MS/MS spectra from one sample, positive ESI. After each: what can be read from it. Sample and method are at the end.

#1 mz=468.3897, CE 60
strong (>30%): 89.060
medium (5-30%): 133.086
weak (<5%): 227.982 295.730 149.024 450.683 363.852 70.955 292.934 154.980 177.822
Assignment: Ion formula probably C24H54NO7+. Class: Organooxygen compounds. A better scan would help confirm this.
Candidates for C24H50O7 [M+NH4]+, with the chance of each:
  Hexaethylene glycol monododecyl ether, CCCCCCCCCCCCOCCOCCOCCOCCOCCOCCO 16%
  not listed 84%

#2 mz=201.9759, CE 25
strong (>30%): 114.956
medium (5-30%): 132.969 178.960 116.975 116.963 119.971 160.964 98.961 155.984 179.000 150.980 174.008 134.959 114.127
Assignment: Reads as inorganic or metal-containing ion.

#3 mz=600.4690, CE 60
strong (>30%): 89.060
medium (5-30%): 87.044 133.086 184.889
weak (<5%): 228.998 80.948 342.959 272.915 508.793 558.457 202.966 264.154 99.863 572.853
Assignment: Tentatively Polidocanol, CCCCCCCCCCCCOCCOCCOCCOCCOCCOCCOCCOCCOCCO or a related isomer (C30H62O10, [M+NH4]+). Class: Organooxygen compounds. A better scan would help confirm this.
Candidates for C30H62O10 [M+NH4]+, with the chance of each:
  Polidocanol, CCCCCCCCCCCCOCCOCCOCCOCCOCCOCCOCCOCCOCCO 53%
  not listed 47%
Peak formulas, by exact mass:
  m/z 87.044 C4H7O2+
  m/z 89.060 C4H9O2+
  m/z 133.086 C6H13O3+

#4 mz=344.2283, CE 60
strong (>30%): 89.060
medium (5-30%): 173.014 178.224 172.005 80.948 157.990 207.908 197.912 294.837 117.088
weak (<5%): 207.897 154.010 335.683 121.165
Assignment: [M+NH4]+ of C14H30O8; best candidate, uncertain: heptaethylene glycol, OCCOCCOCCOCCOCCOCCOCCO. Class: Organooxygen compounds.
Candidates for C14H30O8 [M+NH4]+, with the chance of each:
  heptaethylene glycol, OCCOCCOCCOCCOCCOCCOCCO 67%
  not listed 33%
Peak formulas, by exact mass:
  m/z 89.060 C4H9O2+

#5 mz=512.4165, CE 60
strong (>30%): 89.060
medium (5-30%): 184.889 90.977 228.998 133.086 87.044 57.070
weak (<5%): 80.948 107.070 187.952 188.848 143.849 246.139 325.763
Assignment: Ion C26H58NO8+, likely [M+NH4]+ of C26H54O8; structure open. Class: Organooxygen compounds. A better scan would help confirm this.
Candidates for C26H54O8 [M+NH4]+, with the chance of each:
  Dodecylheptaglycol, CCCCCCCCCCCCOCCOCCOCCOCCOCCOCCOCCO 16%
  CCCCCCCCCCC(C)OCCOCCOCCOCCOCCOCCOCCO (in silico) 6%
  CCCCCCCC(CCCC)OCCOCCOCCOCCOCCOCCOCCO 5%
  not listed 73%
Peak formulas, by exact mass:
  m/z 57.070 C4H9+
  m/z 87.044 C4H7O2+
  m/z 89.060 C4H9O2+
  m/z 133.086 C6H13O3+

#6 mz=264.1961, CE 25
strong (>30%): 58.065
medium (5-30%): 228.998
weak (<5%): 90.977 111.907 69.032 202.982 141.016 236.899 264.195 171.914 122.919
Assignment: [M+H]+ of C16H25NO2; best candidate, uncertain: Tramadol, COc1cccc(C2(O)CCCCC2CN(C)C)c1.
Candidates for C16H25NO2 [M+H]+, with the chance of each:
  Tramadol, COc1cccc(C2(O)CCCCC2CN(C)C)c1 58%
  Desvenlafaxine, CN(C)CC(c1ccc(O)cc1)C1(O)CCCCC1 11%
  CC1CCC(CN(C)C)C(O)(c2cccc(O)c2)C1 3%
  not listed 28%
Peak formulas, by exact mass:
  m/z 58.065 C3H8N+
  m/z 264.195 precursor

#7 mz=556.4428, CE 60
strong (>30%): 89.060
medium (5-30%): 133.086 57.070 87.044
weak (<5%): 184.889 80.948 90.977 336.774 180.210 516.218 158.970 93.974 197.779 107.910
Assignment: Ion C28H62NO9+, likely [M+NH4]+ of C28H58O9; structure open. A better scan would help confirm this.
Candidates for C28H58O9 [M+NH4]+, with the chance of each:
  Octaethylene glycol monododecyl ether, CCCCCCCCCCCCOCCOCCOCCOCCOCCOCCOCCOCCO 41%
  CCCCCCOCCOCCOCCOCCOCCOCCOCCOCCOCCCCCC 12%
  CCCCCCCOCCOCCOCCOCCOCCOCCOCCOCCOCCCCC 7%
  not listed 40%
Peak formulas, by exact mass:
  m/z 57.070 C4H9+
  m/z 87.044 C4H7O2+
  m/z 89.060 C4H9O2+
  m/z 133.086 C6H13O3+

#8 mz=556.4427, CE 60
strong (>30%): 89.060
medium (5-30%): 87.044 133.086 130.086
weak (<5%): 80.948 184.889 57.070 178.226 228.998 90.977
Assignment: Tentatively Octaethylene glycol monododecyl ether, CCCCCCCCCCCCOCCOCCOCCOCCOCCOCCOCCOCCO or a related isomer (C28H58O9, [M+NH4]+).
Candidates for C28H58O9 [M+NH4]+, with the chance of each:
  Octaethylene glycol monododecyl ether, CCCCCCCCCCCCOCCOCCOCCOCCOCCOCCOCCOCCO 68%
  not listed 32%
Peak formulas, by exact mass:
  m/z 87.044 C4H7O2+
  m/z 89.060 C4H9O2+
  m/z 133.086 C6H13O3+

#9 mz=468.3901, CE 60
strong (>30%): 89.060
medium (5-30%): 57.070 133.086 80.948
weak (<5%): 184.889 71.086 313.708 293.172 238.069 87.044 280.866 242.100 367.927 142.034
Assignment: Ion formula probably C24H54NO7+. Class: Organooxygen compounds. A better scan would help confirm this.
Candidates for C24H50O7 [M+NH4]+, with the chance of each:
  Hexaethylene glycol monododecyl ether, CCCCCCCCCCCCOCCOCCOCCOCCOCCOCCO 16%
  not listed 84%
Peak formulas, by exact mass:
  m/z 57.070 C4H9+

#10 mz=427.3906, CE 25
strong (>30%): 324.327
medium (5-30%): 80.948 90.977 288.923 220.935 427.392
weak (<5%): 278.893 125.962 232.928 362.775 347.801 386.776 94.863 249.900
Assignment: Ion formula probably C25H51N2O3+. A better scan would help confirm this.
Candidates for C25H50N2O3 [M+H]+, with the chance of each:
  carboxymethyl-dimethyl-[3-(octadecanoylamino)propyl]azanium, CCCCCCCCCCCCCCCCCC(=O)NCCC[N+](C)(C)CC(=O)[O-] 24%
  CC(C)CCCCCCCCCCCCCCC(=O)NCCC[N+](C)(C)CC(=O)[O-] 4%
  not listed 72%
Peak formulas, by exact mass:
  m/z 324.327 C21H42NO+
  m/z 427.392 precursor

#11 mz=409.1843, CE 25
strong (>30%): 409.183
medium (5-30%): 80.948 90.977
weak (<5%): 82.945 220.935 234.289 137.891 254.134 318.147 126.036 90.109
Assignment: Ion formula C16H34KO9+; adduct and structure open. Another ion of the same compound would help confirm this.

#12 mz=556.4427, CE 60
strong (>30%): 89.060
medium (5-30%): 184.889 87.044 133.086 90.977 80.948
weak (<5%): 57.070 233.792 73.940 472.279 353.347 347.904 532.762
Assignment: Ion C28H62NO9+, likely [M+NH4]+ of C28H58O9; structure open. A better scan would help confirm this.
Candidates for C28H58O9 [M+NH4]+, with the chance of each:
  Octaethylene glycol monododecyl ether, CCCCCCCCCCCCOCCOCCOCCOCCOCCOCCOCCOCCO 41%
  CCCCCCOCCOCCOCCOCCOCCOCCOCCOCCOCCCCCC 12%
  CCCCCCCOCCOCCOCCOCCOCCOCCOCCOCCOCCCCC 7%
  not listed 40%
Peak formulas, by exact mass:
  m/z 57.070 C4H9+
  m/z 87.044 C4H7O2+
  m/z 89.060 C4H9O2+
  m/z 133.086 C6H13O3+

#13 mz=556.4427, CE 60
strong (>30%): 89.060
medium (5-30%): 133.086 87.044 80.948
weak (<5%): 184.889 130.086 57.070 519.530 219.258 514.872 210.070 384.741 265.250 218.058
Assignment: Ion C28H62NO9+, likely [M+NH4]+ of C28H58O9; structure open. A better scan would help confirm this.
Candidates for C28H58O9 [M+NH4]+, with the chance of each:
  Octaethylene glycol monododecyl ether, CCCCCCCCCCCCOCCOCCOCCOCCOCCOCCOCCOCCO 41%
  CCCCCCOCCOCCOCCOCCOCCOCCOCCOCCOCCCCCC 12%
  CCCCCCCOCCOCCOCCOCCOCCOCCOCCOCCOCCCCC 7%
  not listed 40%
Peak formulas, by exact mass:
  m/z 87.044 C4H7O2+
  m/z 89.060 C4H9O2+
  m/z 133.086 C6H13O3+

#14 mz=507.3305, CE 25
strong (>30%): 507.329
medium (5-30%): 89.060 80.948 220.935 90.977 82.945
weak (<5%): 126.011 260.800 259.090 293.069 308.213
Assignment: Ion formula probably C27H48NaO7+. Another ion of the same compound would help confirm this.

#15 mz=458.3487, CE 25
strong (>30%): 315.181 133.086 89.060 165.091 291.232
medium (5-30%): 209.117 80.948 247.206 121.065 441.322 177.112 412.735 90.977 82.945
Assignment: Tentatively CCCCCCCCCc1ccc(OCCOCCOCCOCCOCCO)cc1 or a related isomer (C25H44O6, [M+NH4]+). Class: Benzene and substituted derivatives.
Candidates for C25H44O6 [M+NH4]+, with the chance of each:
  CCCCCCC(C)(C)c1ccc(OCCOCCOCCOCCOCCO)cc1 28%
  CCCCCCCCCc1ccc(OCCOCCOCCOCCOCCO)cc1 14%
  not listed 58%
Peak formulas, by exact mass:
  m/z 121.065 C8H9O+
  m/z 165.091 C10H13O2+
  m/z 209.117 C12H17O3+
  m/z 247.206 C17H27O+
  m/z 315.181 C16H27O6+
  m/z 441.322 C25H45O6+

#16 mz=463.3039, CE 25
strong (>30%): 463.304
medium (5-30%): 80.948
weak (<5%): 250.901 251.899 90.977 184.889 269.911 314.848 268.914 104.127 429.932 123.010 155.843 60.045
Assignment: Ion formula C25H44NaO6+; adduct and structure open. Another ion of the same compound would help confirm this.

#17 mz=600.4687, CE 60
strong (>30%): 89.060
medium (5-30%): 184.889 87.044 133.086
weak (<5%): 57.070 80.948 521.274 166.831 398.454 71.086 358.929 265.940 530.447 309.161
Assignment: Tentatively Polidocanol, CCCCCCCCCCCCOCCOCCOCCOCCOCCOCCOCCOCCOCCO or a related isomer (C30H62O10, [M+NH4]+). Class: Organooxygen compounds.
Candidates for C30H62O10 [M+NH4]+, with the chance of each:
  Polidocanol, CCCCCCCCCCCCOCCOCCOCCOCCOCCOCCOCCOCCOCCO 54%
  not listed 46%
Peak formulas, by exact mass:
  m/z 57.070 C4H9+
  m/z 87.044 C4H7O2+
  m/z 89.060 C4H9O2+
  m/z 133.086 C6H13O3+

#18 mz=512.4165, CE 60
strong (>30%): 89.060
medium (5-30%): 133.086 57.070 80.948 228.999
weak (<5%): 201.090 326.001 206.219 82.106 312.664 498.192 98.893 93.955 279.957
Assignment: Ion C26H58NO8+, likely [M+NH4]+ of C26H54O8; structure open. Class: Organooxygen compounds. A better scan would help confirm this.
Candidates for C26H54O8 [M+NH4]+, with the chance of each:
  Dodecylheptaglycol, CCCCCCCCCCCCOCCOCCOCCOCCOCCOCCOCCO 16%
  CCCCCCCCCCC(C)OCCOCCOCCOCCOCCOCCOCCO (in silico) 6%
  CCCCCCCC(CCCC)OCCOCCOCCOCCOCCOCCOCCO 5%
  not listed 73%
Peak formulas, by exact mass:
  m/z 57.070 C4H9+
  m/z 89.060 C4H9O2+
  m/z 133.086 C6H13O3+

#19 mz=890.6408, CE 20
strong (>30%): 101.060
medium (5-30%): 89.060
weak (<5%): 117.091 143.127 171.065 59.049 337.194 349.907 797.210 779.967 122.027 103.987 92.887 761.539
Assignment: By mass alone: 101.060 C5H9O2+, 89.060 C4H9O2+. No formula scored well. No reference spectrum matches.

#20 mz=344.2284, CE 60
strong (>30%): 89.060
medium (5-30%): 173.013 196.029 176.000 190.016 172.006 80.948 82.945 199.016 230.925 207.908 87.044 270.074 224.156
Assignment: [M+NH4]+ of C14H30O8; best candidate, uncertain: heptaethylene glycol, OCCOCCOCCOCCOCCOCCOCCO. Class: Organooxygen compounds.
Candidates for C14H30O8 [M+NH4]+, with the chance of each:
  heptaethylene glycol, OCCOCCOCCOCCOCCOCCOCCO 67%
  not listed 33%
Peak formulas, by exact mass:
  m/z 87.044 C4H7O2+
  m/z 89.060 C4H9O2+

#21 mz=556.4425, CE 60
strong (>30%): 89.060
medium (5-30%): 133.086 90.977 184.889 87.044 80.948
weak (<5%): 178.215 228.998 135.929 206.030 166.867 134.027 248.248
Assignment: Tentatively CCCCCCOCCOCCOCCOCCOCCOCCOCCOCCOCCCCCC or a related isomer (C28H58O9, [M+NH4]+).
Candidates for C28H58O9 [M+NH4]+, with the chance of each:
  Octaethylene glycol monododecyl ether, CCCCCCCCCCCCOCCOCCOCCOCCOCCOCCOCCOCCO 30%
  CCCCCCOCCOCCOCCOCCOCCOCCOCCOCCOCCCCCC 10%
  CCCCCCCOCCOCCOCCOCCOCCOCCOCCOCCOCCCCC 7%
  not listed 53%
Peak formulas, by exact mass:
  m/z 87.044 C4H7O2+
  m/z 89.060 C4H9O2+
  m/z 133.086 C6H13O3+

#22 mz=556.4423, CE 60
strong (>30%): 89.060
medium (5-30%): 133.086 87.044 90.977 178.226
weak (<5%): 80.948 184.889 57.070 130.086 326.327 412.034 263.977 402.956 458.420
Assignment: Tentatively Octaethylene glycol monododecyl ether, CCCCCCCCCCCCOCCOCCOCCOCCOCCOCCOCCOCCO or a related isomer (C28H58O9, [M+NH4]+). Class: Organooxygen compounds.
Candidates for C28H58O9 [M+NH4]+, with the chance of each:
  Octaethylene glycol monododecyl ether, CCCCCCCCCCCCOCCOCCOCCOCCOCCOCCOCCOCCO 67%
  not listed 33%
Peak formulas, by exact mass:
  m/z 87.044 C4H7O2+
  m/z 89.060 C4H9O2+
  m/z 133.086 C6H13O3+

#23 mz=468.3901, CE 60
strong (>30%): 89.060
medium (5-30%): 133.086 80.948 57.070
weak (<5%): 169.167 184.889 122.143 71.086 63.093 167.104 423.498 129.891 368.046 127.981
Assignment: Ion formula probably C24H54NO7+. A better scan would help confirm this.
Candidates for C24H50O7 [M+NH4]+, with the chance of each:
  Hexaethylene glycol monododecyl ether, CCCCCCCCCCCCOCCOCCOCCOCCOCCOCCO 16%
  not listed 84%
Peak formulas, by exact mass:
  m/z 57.070 C4H9+

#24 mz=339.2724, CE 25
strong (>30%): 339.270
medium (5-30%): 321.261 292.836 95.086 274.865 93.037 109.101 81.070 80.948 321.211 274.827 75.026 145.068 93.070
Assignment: Losses from the precursor: H2O to 321.261. By mass alone: 109.101 C8H13+, 95.086 C7H11+, 93.070 C7H9+, 81.070 C6H9+. No formula scored well. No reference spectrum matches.

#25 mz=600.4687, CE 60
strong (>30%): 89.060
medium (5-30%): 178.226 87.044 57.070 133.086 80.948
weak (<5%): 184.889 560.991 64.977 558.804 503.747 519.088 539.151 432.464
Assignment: Tentatively Polidocanol, CCCCCCCCCCCCOCCOCCOCCOCCOCCOCCOCCOCCOCCO or a related isomer (C30H62O10, [M+NH4]+). Class: Organooxygen compounds.
Candidates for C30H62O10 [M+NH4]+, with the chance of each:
  Polidocanol, CCCCCCCCCCCCOCCOCCOCCOCCOCCOCCOCCOCCOCCO 57%
  not listed 43%
Peak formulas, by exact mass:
  m/z 57.070 C4H9+
  m/z 87.044 C4H7O2+
  m/z 89.060 C4H9O2+
  m/z 133.086 C6H13O3+

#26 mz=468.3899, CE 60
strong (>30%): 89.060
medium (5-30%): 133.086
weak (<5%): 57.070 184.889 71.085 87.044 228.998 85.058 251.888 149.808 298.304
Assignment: Tentatively Hexaethylene glycol monododecyl ether, CCCCCCCCCCCCOCCOCCOCCOCCOCCOCCO or a related isomer (C24H50O7, [M+NH4]+). Class: Organooxygen compounds.
Candidates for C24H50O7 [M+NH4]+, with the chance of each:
  Hexaethylene glycol monododecyl ether, CCCCCCCCCCCCOCCOCCOCCOCCOCCOCCO 56%
  not listed 44%
Peak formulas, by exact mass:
  m/z 57.070 C4H9+

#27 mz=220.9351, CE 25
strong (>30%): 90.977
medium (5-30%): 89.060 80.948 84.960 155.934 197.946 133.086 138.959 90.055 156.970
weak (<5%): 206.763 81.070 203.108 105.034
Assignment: Reads as inorganic or metal-containing ion. A better scan would help confirm this.

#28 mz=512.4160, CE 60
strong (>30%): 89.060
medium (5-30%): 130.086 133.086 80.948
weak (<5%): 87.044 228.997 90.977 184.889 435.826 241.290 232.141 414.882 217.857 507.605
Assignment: Tentatively Dodecylheptaglycol, CCCCCCCCCCCCOCCOCCOCCOCCOCCOCCOCCO or a related isomer (C26H54O8, [M+NH4]+).
Candidates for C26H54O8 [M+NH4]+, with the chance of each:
  Dodecylheptaglycol, CCCCCCCCCCCCOCCOCCOCCOCCOCCOCCOCCO 50%
  not listed 50%
Peak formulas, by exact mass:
  m/z 87.044 C4H7O2+
  m/z 89.060 C4H9O2+
  m/z 133.086 C6H13O3+

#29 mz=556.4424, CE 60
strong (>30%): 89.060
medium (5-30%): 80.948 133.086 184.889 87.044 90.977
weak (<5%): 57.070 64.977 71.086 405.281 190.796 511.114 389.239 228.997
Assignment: Ion C28H62NO9+, likely [M+NH4]+ of C28H58O9; structure open. A better scan would help confirm this.
Candidates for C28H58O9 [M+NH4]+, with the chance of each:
  Octaethylene glycol monododecyl ether, CCCCCCCCCCCCOCCOCCOCCOCCOCCOCCOCCOCCO 41%
  CCCCCCOCCOCCOCCOCCOCCOCCOCCOCCOCCCCCC 12%
  CCCCCCCOCCOCCOCCOCCOCCOCCOCCOCCOCCCCC 7%
  not listed 40%
Peak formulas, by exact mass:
  m/z 57.070 C4H9+
  m/z 87.044 C4H7O2+
  m/z 89.060 C4H9O2+
  m/z 133.086 C6H13O3+

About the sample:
Organism listed for the study: Homo sapiens
Project: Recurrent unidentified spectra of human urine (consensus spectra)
